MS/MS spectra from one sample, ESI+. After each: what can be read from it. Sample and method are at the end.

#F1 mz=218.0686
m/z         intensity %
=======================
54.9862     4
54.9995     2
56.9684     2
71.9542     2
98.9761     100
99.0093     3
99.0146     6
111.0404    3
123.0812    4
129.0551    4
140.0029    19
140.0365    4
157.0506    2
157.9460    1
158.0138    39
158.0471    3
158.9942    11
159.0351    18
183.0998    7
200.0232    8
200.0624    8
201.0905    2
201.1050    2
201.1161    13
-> Likely calcium adduct ion: CaC7H16NO4+. Estimated probability 0.62. Eluted at 58 s.

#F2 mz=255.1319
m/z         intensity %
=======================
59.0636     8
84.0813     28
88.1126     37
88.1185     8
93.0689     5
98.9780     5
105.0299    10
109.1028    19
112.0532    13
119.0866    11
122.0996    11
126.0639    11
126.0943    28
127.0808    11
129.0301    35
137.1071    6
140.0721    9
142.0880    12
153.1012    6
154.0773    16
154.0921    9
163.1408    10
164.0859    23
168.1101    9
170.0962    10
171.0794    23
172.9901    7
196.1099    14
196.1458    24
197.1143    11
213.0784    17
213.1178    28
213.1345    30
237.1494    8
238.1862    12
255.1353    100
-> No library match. No formula scored well. Fragments with one fitting formula: 137.1071 C8H13N2+, 88.1126 C5H14N+, 84.0813 C5H10N+. Eluted at 200 s.

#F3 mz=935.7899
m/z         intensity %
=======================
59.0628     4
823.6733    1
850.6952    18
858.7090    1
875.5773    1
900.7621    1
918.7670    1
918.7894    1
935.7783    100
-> Tentative composition C60H104NO6+. What was isolated is the M+1 isotope of that ion. Estimated probability 0.52. Eluted at 593 s.

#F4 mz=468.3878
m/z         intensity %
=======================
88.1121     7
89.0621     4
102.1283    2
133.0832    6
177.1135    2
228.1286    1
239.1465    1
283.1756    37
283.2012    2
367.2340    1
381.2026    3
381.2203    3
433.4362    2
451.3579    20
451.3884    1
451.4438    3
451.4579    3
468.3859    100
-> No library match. No formula scored well. Fragments with one fitting formula: 102.1283 C6H16N+, 88.1121 C5H14N+. Eluted at 481 s.

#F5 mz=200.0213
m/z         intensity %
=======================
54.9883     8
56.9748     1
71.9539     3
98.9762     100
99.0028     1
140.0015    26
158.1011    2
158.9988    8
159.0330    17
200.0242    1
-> Likely calcium adduct ion: CaC6H10NO4+. Estimated probability 0.80. Eluted at 94 s.

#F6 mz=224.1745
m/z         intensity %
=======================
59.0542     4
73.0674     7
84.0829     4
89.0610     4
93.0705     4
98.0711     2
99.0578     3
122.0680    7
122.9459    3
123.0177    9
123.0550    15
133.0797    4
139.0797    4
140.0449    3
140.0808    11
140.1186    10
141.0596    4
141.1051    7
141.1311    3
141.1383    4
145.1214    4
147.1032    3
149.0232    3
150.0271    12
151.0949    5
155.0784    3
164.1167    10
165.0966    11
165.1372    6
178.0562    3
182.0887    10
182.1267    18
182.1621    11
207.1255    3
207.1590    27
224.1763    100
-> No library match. No formula scored well. Losses from the precursor: C3H6 to 182.1267. Fragments with one fitting formula: 141.1383 C8H17N2+, 98.0711 C4H8N3+, 93.0705 C7H9+. Eluted at 333 s.

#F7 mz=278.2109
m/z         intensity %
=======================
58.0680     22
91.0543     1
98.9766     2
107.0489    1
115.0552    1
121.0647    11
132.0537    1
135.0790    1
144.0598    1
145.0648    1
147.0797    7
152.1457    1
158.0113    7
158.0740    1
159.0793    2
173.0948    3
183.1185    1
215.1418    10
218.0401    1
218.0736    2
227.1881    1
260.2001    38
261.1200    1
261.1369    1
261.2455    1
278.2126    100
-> Tentatively Venlafaxine, COc1ccc(C(CN(C)C)C2(O)CCCCC2)cc1 (C17H27NO2, [M+H]+). Likely class: Phenol ethers. Estimated probability 0.63. Eluted at 27 s.
Peak assignments: 121.0647: C8H9O+ loss of C9H19NO; 147.0797: C10H11O+ loss of C7H17NO; 215.1418: C15H19O+ loss of C2H9NO; 260.2001: C17H26NO+ loss of H2O; 278.2126: C17H28NO2+ precursor
Possible structures for C17H27NO2 [M+H]+ (probability): Venlafaxine, COc1ccc(C(CN(C)C)C2(O)CCCCC2)cc1, p=63%; COc1cccc(C2(O)CCC(C)CC2CN(C)C)c1, p=9%; something else, p=28%

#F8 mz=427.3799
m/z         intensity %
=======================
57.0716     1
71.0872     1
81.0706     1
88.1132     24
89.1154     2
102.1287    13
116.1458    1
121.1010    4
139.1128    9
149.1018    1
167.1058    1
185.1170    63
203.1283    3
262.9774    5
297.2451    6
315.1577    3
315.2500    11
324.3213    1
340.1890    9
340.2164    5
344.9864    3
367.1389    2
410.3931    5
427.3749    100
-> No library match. No formula scored well. Fragments with one fitting formula: 121.1010 C9H13+, 102.1287 C6H16N+. Eluted at 943 s.

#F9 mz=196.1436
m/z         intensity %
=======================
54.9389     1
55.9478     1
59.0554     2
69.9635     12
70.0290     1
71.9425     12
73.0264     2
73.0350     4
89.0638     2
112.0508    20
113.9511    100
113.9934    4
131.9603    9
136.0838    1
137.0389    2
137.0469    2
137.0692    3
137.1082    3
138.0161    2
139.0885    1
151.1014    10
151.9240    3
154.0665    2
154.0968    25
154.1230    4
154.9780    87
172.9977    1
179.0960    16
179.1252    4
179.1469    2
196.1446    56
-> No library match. No formula scored well. Losses from the precursor: C3H6 to 154.0968. Fragments with one fitting formula: 154.0968 C7H12N3O+. Eluted at 94 s.

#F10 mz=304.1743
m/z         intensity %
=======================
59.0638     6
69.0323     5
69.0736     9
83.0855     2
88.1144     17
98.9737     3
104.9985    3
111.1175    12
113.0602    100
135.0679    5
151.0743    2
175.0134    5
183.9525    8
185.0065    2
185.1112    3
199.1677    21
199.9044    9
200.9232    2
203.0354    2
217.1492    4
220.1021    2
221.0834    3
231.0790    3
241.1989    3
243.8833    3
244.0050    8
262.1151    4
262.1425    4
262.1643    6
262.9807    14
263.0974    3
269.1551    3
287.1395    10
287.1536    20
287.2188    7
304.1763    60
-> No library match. No formula scored well. Fragments with one fitting formula: 113.0602 C6H9O2+, 111.1175 C8H15+. Eluted at 169 s.

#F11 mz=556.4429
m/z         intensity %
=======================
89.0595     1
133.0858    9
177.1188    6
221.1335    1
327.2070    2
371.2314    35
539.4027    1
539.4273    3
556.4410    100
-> Tentative composition C28H62NO9+. The call may need more than this one scan. Eluted at 394 s.

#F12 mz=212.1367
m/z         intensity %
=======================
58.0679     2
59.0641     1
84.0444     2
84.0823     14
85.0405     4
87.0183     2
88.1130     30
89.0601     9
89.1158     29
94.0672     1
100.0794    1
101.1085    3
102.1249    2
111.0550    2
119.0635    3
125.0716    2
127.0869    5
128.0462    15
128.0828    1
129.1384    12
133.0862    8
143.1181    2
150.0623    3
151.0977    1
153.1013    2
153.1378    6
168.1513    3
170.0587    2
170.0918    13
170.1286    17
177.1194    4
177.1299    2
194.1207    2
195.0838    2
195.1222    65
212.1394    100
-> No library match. No formula scored well. Fragments with one fitting formula: 153.1378 C9H17N2+, 133.0862 C6H13O3+, 129.1384 C7H17N2+, 89.0601 C4H9O2+, 88.1130 C5H14N+. Eluted at 897 s.

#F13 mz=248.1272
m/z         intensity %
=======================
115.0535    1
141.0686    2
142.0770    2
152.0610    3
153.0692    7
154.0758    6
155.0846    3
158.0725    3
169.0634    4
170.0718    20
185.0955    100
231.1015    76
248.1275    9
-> Likely formula C14H14O3 ([M+NH4]+, ion C14H18NO3+). Likely class: Naphthalenes. Estimated probability 0.79. Eluted at 25 s.
Peak assignments: 153.0692: C12H9+ loss of C2H9NO3; 170.0718: C12H10O+•; 185.0955: C13H13O+ loss of CH5NO2; 231.1015: C14H15O3+ loss of NH3; 248.1275: C14H18NO3+ precursor

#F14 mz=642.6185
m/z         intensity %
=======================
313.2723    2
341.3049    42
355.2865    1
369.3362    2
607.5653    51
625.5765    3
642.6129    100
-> Tentative composition C41H81NNaO2+. This ion alone may not settle the call. Eluted at 528 s.

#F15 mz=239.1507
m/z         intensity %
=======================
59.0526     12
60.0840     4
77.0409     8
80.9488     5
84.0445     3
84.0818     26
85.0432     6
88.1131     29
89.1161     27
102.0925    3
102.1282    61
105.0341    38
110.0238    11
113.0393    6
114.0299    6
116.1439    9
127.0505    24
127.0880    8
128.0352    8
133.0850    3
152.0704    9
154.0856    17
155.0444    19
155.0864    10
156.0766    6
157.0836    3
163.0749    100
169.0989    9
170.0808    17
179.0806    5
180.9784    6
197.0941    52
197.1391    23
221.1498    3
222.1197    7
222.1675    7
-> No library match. No formula scored well. Losses from the precursor: C2H2O to 197.1391. Fragments with one fitting formula: 116.1439 C7H18N+, 110.0238 C5H4NO2+, 102.1282 C6H16N+. Eluted at 672 s.

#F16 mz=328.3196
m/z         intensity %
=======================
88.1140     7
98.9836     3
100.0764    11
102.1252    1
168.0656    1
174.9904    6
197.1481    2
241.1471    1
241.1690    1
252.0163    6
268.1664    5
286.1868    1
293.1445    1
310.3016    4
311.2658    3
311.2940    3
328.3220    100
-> Tentative composition C20H42NO2+. A better scan would help confirm this. Eluted at 130 s.

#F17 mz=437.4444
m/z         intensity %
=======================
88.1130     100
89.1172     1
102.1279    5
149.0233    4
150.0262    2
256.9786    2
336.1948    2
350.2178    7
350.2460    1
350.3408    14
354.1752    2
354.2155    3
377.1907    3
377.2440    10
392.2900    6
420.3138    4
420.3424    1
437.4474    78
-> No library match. Tentative formulas, best first: C28H57N2O+ 0.15. Fragments with one fitting formula: 88.1130 C5H14N+. Eluted at 732 s.

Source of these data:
Species: Homo sapiens
This injection: material: plasma; clinical group: scleroderma, low risk of PAH; method: reversed-phase LC-MS, positive mode, QTOF; treatment: rest
Title: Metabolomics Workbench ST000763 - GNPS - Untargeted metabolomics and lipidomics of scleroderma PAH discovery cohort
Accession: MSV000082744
